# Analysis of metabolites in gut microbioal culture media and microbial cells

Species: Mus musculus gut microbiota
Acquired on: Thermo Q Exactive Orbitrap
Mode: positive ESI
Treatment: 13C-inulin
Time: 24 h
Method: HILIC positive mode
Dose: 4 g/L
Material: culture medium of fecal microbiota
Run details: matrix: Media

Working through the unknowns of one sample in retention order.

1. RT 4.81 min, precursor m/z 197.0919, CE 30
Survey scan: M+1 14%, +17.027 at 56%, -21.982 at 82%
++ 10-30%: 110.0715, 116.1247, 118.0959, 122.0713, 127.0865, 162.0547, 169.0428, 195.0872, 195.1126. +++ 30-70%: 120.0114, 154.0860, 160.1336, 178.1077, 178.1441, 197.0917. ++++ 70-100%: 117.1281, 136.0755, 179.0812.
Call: Ion formula probably C9H13N2O3+.

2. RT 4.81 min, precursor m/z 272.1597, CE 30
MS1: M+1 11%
+ 0-10%: 72.0815 [C4H10N+], 110.0714 [C5H8N3+], 128.0899, 154.0884, 156.0847, 198.0954, 254.0588, 255.1335 [C12H19N2O4+ loss of NH3]. ++ 10-30%: 122.0713 [C6H8N3+], 169.1333 [C9H17N2O+], 194.0664, 195.0763 [C9H11N2O3+ loss of C3H11NO], 215.1387 [C10H19N2O3+ loss of C2H3NO]. +++ 30-70%: 70.0658 [C4H8N+], 155.0813 [C7H11N2O2+]. ++++ 70-100%: 127.0866 [C6H11N2O+], 197.0918 [C9H13N2O3+ loss of C3H9NO].
Call: [M+H]+ of C12H21N3O4; a weak lead is Gly-Pro-Val, CC(C)C(NC(=O)C1CCCN1C(=O)CN)C(=O)O or something close to it. Likely class: Polypeptides. Confidence 0.61.
Candidates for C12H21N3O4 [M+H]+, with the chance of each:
  Gly-Pro-Val, CC(C)C(NC(=O)C1CCCN1C(=O)CN)C(=O)O 61%
  none of these 39%

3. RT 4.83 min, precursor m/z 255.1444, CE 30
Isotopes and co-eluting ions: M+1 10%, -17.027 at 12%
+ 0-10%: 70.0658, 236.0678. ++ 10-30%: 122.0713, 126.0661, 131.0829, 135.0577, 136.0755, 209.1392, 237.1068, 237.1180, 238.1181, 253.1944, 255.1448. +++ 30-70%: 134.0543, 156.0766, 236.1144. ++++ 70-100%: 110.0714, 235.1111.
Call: Ion formula probably C11H19N4O3+.

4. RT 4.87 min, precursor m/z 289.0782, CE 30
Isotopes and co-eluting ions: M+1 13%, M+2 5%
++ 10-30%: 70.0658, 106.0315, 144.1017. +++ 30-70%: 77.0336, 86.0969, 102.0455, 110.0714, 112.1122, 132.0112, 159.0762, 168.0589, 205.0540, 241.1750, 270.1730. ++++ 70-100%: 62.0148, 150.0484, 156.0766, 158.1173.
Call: Fragments with one fitting formula: 159.0762 C6H11N2O3+, 156.0766 C6H10N3O2+, 86.0969 C5H12N+, 70.0658 C4H8N+. Candidate ion formulas, none certain: C10H17N4O2S2+ 0.13. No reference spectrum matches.

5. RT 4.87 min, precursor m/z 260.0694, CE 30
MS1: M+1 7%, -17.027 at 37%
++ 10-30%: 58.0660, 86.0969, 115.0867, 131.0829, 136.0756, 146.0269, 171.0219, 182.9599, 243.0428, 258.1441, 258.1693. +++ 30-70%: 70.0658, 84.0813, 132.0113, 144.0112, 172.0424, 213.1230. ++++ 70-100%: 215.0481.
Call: Mass differences fit NH3 to 243.0428, CH3NO to 215.0481. Candidate ion formulas, none certain: C9H14N3O4S+ 0.89. The first would be C9H13N3O4S as [M+H]+. Assuming C9H14N3O4S+: fragment formulas: 243.0428 C9H11N2O4S+, 215.0481 C8H11N2O3S+, 172.0424 C7H10NO2S+, 171.0219 C6H7N2O2S+, 146.0269 C5H8NO2S+, 144.0112 C5H6NO2S+, 136.0756 C8H10NO+, 132.0113 C4H6NO2S+, 115.0867 C5H11N2O+, 86.0969 C5H12N+, 84.0813 C5H10N+, 70.0658 C4H8N+, 58.0660 C3H8N+. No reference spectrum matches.

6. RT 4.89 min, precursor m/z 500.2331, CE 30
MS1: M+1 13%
+ 0-10%: 74.0607 [C3H8NO+], 86.0969 [C5H12N+], 215.1386 [C10H19N2O3+], 240.0973 [C10H14N3O4+], 258.1080 [C10H16N3O5+], 269.0959, 367.1604 [C16H23N4O6+]. ++ 10-30%: 70.0658 [C4H8N+], 286.1028 [C11H16N3O6+], 339.1656. +++ 30-70%: 116.0707 [C5H10NO2+], 268.0922 [C11H14N3O5+]. ++++ 70-100%: 72.0815 [C4H10N+].
Call: Ion formula probably C21H34N5O9+. Confidence 0.69.

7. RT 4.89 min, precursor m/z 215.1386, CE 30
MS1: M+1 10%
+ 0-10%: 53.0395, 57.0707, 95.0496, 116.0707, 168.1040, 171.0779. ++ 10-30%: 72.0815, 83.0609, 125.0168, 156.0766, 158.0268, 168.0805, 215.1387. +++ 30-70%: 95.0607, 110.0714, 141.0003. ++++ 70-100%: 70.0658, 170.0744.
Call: Likely formula C10H18N2O3 ([M+H]+, ion C10H19N2O3+).

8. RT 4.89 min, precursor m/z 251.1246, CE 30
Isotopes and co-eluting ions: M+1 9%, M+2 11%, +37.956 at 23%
+ 0-10%: 127.0695, 234.1080. ++ 10-30%: 233.1044. ++++ 70-100%: 126.0662 [C5H8N3O+].
Call: Tentatively 5-methylcytosine, Cc1cnc(=O)[nH]c1N (C5H7N3O, [2M+H]+). This ion alone may not settle the call. Confidence 0.53.

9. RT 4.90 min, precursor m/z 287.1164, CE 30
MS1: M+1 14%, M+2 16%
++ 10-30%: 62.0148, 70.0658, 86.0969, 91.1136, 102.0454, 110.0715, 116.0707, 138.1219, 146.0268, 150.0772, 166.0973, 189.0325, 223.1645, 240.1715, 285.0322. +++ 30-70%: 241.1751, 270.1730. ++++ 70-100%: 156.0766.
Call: Fragments with one fitting formula: 166.0973 C8H12N3O+, 156.0766 C6H10N3O2+, 116.0707 C5H10NO2+, 110.0715 C5H8N3+, 86.0969 C5H12N+, 70.0658 C4H8N+. Formula: undetermined. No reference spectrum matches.

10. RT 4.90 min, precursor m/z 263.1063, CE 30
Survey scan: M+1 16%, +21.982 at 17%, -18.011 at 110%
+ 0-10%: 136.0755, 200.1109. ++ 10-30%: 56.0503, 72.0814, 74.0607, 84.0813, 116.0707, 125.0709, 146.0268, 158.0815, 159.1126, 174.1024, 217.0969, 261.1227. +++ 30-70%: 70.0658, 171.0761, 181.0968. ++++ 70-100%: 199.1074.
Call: Candidate ion formulas, none certain: C10H19N2O4S+ 0.72. The first would be C10H18N2O4S as [M+H]+. Assuming C10H19N2O4S+: peaks explained: 199.1074 C9H15N2O3+, 181.0968 C9H13N2O2+, 171.0761 C7H11N2O3+, 159.1126 C7H15N2O2+, 158.0815 C7H12NO3+, 146.0268 C5H8NO2S+, 136.0755 C8H10NO+, 125.0709 C6H9N2O+, 116.0707 C5H10NO2+, 84.0813 C5H10N+, 74.0607 C3H8NO+, 72.0814 C4H10N+, 70.0658 C4H8N+, 56.0503 C3H6N+. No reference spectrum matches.

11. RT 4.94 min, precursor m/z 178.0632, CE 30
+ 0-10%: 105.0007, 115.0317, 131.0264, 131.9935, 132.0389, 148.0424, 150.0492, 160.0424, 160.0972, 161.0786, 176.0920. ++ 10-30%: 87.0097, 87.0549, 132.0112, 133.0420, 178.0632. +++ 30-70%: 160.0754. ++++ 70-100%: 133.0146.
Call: Fragments with one fitting formula: 87.0549 C3H7N2O+. Formula: undetermined. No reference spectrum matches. The spectrum may be mixed.

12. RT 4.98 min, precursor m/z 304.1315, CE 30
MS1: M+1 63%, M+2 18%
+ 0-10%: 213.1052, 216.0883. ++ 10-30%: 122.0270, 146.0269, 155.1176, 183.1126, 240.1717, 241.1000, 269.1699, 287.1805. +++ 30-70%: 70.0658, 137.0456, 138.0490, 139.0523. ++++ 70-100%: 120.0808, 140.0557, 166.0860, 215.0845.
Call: Fragments with one fitting formula: 120.0808 C8H10N+, 70.0658 C4H8N+. Formula: undetermined. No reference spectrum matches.

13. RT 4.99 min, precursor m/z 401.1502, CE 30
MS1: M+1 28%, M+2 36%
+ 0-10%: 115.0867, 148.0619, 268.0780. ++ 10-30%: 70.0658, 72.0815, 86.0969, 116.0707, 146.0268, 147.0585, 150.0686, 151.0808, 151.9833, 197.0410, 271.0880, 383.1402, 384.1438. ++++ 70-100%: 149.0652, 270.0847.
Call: Mass differences fit H2O to 383.1402. Fragments with one fitting formula: 148.0619 C6H6N5+, 116.0707 C5H10NO2+, 115.0867 C5H11N2O+, 86.0969 C5H12N+, 72.0815 C4H10N+, 70.0658 C4H8N+. Formula: undetermined. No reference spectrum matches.

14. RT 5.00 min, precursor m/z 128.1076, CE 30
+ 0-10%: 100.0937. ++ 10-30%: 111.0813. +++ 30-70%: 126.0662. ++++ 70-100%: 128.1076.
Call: Ion formula probably C7H14NO+.

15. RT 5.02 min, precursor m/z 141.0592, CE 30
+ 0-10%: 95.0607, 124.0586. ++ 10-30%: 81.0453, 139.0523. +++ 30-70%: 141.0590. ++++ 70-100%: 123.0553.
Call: Formula: undetermined. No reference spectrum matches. The spectrum may be mixed.

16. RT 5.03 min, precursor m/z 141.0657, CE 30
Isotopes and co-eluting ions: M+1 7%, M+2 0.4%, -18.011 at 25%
+ 0-10%: 95.0607 [C5H7N2+ loss of CH2O2], 124.0586. ++ 10-30%: 81.0453 [C4H5N2+ loss of C2H4O2], 139.0523, 141.0656 [C6H9N2O2+ (precursor)]. ++++ 70-100%: 123.0553 [C6H7N2O+ loss of H2O].
Call: Tentatively imidazole propionate, O=C(O)CCc1c[nH]cn1 (C6H8N2O2, [M+H]+). Likely class: Azoles. Confidence 0.51.
Candidates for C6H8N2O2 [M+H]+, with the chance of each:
  imidazole propionate, O=C(O)CCc1c[nH]cn1 51%
  2-(1,2-dihydropyrazin-2-yl)acetic acid, O=C(O)CC1C=NC=CN1 5%
  none of these 44%

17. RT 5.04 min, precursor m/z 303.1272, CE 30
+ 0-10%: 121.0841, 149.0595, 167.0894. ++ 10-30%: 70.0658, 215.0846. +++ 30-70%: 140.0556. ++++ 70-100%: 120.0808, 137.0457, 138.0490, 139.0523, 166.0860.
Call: Fragments with one fitting formula: 137.0457 C5H5N4O+, 120.0808 C8H10N+, 70.0658 C4H8N+. Formula: undetermined. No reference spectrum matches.

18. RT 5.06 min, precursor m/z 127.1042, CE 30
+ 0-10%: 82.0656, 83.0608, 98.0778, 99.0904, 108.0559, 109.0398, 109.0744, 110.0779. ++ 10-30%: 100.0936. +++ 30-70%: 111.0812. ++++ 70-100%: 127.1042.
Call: Mass differences fit NH3 to 110.0779, HCN to 100.0936. Formula: undetermined. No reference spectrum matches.

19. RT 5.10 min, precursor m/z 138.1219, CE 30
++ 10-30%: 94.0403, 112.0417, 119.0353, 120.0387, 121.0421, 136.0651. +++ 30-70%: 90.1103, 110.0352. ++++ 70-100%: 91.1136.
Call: Formula: undetermined. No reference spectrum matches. The spectrum may be mixed.

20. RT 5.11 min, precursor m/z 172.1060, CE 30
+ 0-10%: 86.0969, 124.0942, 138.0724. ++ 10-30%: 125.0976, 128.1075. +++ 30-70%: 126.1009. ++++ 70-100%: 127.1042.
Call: Mass differences fit CH2O2 to 126.1009. Formula: undetermined. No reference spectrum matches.

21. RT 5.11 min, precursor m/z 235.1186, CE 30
+ 0-10%: 70.0658 [C4H8N+], 94.0655 [C6H8N+], 105.0701 [C8H9+], 118.0863 [C5H12NO2+], 120.0808 [C8H10N+], 146.0268, 146.0598 [C9H8NO+ loss of C2H7N3O], 162.1023 [C9H12N3+ loss of C2H3NO2], 166.0610 [C7H8N3O2+ loss of C4H7N], 174.0547 [C10H8NO2+ loss of CH7N3], 187.1355, 188.1431, 192.0652 [C8H8N4O2+•], 207.1236 [C10H15N4O+ loss of CO]. ++ 10-30%: 110.0714 [C5H8N3+], 136.0755 [C8H10NO+ loss of C3H5N3O], 171.0761. ++++ 70-100%: 235.1185 [C11H15N4O2+ (precursor)].
Call: [M+H]+ of C11H14N4O2; a weak lead is Cyclo(his-pro), O=C1C(Cc2cnc[nH]2)N=C(O)C2CCCN12 or something close to it. Confidence 0.67.
Candidates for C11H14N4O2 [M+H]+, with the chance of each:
  Cyclo(his-pro), O=C1C(Cc2cnc[nH]2)N=C(O)C2CCCN12 28%
  none of these 72%

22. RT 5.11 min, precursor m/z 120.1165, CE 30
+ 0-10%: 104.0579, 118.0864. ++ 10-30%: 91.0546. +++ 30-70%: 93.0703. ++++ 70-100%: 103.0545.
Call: Formula: undetermined. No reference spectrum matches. The spectrum may be mixed.

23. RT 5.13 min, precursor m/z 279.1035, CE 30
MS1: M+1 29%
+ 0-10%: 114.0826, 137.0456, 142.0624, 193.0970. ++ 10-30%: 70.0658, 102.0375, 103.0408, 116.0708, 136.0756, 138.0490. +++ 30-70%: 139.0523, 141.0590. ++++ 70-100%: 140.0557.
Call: Possibly a dimer of the ion at 140.0557. Fragments with one fitting formula: 137.0456 C5H5N4O+, 70.0658 C4H8N+. Formula: undetermined. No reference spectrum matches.

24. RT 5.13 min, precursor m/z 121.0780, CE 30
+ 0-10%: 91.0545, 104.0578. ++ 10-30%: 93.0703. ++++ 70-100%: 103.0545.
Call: Fragments with one fitting formula: 93.0703 C7H9+, 91.0545 C7H7+. Formula: undetermined. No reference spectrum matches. The spectrum may be mixed.

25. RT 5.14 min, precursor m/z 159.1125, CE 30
+ 0-10%: 70.0658 [C4H8N+ loss of C3H7NO2], 84.0813 [C5H10N+ loss of C2H5NO2], 85.0749, 113.0712 [C5H9N2O+ loss of C2H6O], 114.0373, 116.0707 [C5H10NO2+ loss of C2H5N], 120.0808, 140.0704, 141.0002. ++ 10-30%: 57.0456 [C2H5N2+], 72.0814 [C4H10N+ loss of C3H5NO2], 86.0969 [C5H12N+ loss of C2H3NO2], 111.0812, 114.0727, 114.1108, 157.0970. +++ 30-70%: 159.1126 [C7H15N2O2+ (precursor)]. ++++ 70-100%: 113.1075 [C6H13N2+ loss of CH2O2].
Call: Likely formula C7H14N2O2 ([M+H]+, ion C7H15N2O2+). Likely class: Carboxylic acids and derivatives. Confidence 0.89.
Candidates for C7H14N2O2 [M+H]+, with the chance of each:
  diazocane-3-carboxylic acid, O=C(O)C1CCCCCNN1 10%
  none of these 90%
